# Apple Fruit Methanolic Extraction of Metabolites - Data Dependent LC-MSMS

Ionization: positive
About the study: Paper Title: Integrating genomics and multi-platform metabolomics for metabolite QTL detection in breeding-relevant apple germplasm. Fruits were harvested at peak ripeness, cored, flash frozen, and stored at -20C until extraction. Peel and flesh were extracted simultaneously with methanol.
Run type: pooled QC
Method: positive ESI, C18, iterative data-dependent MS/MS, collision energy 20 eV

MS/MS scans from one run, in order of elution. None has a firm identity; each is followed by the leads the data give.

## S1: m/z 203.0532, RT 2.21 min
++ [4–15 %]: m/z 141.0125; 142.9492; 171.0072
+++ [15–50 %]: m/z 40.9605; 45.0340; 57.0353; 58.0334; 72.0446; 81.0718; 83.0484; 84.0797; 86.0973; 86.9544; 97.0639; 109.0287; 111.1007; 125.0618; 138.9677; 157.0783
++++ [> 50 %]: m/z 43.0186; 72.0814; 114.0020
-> Low-mass fragments fit 72.0446 C3H6NO+, 45.0340 C2H5O+, 43.0186 C2H3O+.

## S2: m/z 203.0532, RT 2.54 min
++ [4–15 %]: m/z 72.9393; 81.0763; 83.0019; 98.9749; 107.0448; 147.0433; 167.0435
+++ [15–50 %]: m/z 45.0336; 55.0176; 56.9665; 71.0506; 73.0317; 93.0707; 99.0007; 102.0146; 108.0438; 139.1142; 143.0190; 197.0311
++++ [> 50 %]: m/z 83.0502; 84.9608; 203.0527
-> Low-mass fragments fit 55.0176 C3H3O+, 45.0336 C2H5O+.

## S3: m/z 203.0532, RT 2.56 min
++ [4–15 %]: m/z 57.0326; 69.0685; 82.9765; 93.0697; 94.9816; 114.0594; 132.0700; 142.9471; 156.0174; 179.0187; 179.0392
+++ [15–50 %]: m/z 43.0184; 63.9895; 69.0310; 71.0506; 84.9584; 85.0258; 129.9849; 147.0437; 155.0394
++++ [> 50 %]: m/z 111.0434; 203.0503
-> Low-mass fragments fit 43.0184 C2H3O+.

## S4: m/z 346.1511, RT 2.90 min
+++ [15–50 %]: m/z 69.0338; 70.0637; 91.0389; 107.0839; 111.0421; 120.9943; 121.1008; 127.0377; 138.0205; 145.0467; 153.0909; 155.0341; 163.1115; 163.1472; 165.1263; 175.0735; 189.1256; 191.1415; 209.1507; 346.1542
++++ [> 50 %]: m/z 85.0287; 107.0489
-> Tentative composition C15H24NO8+.

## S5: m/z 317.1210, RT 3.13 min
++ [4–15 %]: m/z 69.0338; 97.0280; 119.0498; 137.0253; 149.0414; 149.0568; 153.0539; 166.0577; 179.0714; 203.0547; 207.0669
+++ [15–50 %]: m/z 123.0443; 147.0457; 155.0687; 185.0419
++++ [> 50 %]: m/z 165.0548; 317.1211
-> Tentative composition C12H22NaO8+. The call may need more than this one scan. (p = 0.77)

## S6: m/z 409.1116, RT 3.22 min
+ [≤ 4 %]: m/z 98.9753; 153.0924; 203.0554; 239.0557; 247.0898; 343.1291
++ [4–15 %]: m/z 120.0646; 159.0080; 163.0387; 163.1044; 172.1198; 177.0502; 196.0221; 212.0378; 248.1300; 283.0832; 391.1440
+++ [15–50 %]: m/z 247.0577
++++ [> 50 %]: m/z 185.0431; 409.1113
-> C17H22NaO10+; most likely C17H22O10 as [M+Na]+. No structure assigned. (p = 0.76)

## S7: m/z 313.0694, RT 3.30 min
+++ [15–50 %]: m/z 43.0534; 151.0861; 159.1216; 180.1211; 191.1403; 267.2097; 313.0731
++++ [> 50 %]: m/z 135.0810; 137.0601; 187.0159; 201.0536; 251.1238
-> Tentative composition C15H14NaO6+. (p = 0.67)

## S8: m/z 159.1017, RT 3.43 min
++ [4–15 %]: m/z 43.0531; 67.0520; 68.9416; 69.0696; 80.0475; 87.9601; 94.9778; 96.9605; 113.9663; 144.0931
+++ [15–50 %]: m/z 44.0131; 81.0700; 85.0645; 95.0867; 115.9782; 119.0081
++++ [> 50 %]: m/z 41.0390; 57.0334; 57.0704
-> C8H15O3+; most likely C8H14O3 as [M+H]+. No structure assigned. (p = 0.82)

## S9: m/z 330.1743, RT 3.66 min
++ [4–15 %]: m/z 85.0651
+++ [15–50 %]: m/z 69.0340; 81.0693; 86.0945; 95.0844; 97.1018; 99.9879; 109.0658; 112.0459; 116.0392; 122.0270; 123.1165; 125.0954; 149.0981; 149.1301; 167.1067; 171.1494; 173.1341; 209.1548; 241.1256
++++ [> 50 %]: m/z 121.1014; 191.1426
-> C16H28NO4S+; most likely C16H27NO4S as [M+H]+. No structure assigned. (p = 0.88)

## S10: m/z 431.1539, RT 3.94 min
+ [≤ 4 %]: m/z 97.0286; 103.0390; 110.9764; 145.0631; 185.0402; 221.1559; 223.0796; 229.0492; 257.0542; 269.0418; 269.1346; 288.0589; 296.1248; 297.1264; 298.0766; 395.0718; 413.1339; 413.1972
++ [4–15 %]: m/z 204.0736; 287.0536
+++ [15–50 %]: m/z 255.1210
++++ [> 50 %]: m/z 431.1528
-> Tentative composition C17H28NaO11+. This scan alone may not settle the call.

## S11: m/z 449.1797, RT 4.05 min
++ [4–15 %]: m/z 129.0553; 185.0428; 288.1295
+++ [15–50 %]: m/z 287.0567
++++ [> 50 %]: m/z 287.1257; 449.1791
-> C21H30NaO9+; most likely C21H30O9 as [M+Na]+. No structure assigned. (p = 0.89)

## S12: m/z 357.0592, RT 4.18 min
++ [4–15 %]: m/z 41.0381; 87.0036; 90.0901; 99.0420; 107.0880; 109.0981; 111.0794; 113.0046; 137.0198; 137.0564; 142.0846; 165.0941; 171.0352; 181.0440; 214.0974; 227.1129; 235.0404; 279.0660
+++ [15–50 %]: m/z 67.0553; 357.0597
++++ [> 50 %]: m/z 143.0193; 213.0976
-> Low-mass fragments fit 67.0553 C5H7+, 41.0381 C3H5+.

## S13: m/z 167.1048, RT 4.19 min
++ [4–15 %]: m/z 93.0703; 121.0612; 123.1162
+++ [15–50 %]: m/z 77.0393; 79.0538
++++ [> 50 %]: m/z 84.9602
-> Low-mass fragments fit 79.0538 C6H7+.

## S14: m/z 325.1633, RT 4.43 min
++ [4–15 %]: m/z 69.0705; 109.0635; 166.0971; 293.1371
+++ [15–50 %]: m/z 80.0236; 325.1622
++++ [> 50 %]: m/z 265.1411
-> Tentative composition C15H26NaO6+. (p = 0.55)

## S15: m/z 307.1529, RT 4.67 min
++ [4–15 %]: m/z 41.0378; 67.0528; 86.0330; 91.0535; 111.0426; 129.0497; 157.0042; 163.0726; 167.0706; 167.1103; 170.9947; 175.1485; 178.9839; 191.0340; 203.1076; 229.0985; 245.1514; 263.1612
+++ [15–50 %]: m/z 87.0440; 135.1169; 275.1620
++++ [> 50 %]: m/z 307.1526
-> Tentative composition C15H24NaO5+. (p = 0.87)

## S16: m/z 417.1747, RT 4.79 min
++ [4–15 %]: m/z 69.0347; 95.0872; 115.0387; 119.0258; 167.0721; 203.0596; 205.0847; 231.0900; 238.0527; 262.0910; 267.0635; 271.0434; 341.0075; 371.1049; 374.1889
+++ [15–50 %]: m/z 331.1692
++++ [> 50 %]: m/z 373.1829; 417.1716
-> C17H30NaO10+; most likely C17H30O10 as [M+Na]+. No structure assigned. Likely class: Fatty Acyls. This scan alone may not settle the call. (p = 0.91)

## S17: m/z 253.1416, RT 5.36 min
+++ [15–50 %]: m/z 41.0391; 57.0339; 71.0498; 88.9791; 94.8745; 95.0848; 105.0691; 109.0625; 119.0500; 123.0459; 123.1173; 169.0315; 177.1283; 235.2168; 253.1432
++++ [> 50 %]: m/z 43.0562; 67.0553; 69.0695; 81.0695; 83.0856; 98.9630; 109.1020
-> Low-mass fragments fit 109.1020 C8H13+, 81.0695 C6H9+, 69.0695 C5H9+.

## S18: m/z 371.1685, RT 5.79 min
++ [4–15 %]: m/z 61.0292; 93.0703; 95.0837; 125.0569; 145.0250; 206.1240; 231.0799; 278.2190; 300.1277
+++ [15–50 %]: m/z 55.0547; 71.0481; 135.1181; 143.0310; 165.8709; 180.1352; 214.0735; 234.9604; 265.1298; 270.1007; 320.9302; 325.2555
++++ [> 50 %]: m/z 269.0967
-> Low-mass fragments fit 135.1181 C10H15+, 61.0292 C2H5O2+, 55.0547 C4H7+.

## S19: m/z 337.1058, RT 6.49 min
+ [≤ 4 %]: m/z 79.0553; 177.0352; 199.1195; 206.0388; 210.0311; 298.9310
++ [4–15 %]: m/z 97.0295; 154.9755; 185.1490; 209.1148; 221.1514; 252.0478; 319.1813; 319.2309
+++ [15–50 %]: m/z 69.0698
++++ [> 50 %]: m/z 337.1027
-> Low-mass fragments fit 97.0295 C5H5O2+, 79.0553 C6H7+, 69.0698 C5H9+.

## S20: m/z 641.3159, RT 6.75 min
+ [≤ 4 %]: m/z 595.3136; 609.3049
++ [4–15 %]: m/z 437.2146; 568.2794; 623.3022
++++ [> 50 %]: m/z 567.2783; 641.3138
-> Tentative composition C40H41N4O4+. (p = 0.64).
Possible structures for C40H40N4O4 [M+H]+ (probability): COC(=O)CCC1=C(C)c2cc3[nH]c(cc4nc(cc5[nH]c(cc1n2)c(CCC(=O)OC)c5C)C=C4C)c(C=Cc1ccccc1)c3C 0.07; COC(=O)CCC1=C(C)c2cc3[nH]c(cc3C)cc3[nH]c(cc4nc(cc1n2)C(CCC(=O)OC)=C4C)c(C=Cc1ccccc1)c3C 0.07; not listed 0.86

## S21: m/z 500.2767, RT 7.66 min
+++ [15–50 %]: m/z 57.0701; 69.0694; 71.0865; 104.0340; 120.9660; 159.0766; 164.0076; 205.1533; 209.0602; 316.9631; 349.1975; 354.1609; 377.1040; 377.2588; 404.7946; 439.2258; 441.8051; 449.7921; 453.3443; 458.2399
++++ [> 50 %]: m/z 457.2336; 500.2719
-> Low-mass fragments fit 71.0865 C5H11+, 69.0694 C5H9+, 57.0701 C4H9+.

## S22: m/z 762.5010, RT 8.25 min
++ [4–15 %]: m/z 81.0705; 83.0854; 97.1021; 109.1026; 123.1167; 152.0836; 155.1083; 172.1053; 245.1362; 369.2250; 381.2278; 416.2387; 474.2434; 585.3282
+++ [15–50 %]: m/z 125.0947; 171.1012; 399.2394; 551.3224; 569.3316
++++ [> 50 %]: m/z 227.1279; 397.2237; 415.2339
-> Low-mass fragments fit 97.1021 C7H13+, 83.0854 C6H11+, 81.0705 C6H9+.

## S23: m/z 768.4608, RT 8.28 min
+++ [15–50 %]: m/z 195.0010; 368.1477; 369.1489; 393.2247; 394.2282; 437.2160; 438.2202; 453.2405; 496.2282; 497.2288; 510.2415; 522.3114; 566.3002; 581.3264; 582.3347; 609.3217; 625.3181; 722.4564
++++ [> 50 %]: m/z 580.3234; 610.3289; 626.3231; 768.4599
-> Precursor loses CH2O2 to 722.4564.

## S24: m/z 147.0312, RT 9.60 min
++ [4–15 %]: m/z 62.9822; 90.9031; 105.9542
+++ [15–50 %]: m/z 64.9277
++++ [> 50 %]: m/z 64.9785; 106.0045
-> Reads as inorganic or metal-containing ion. (p = 0.80)
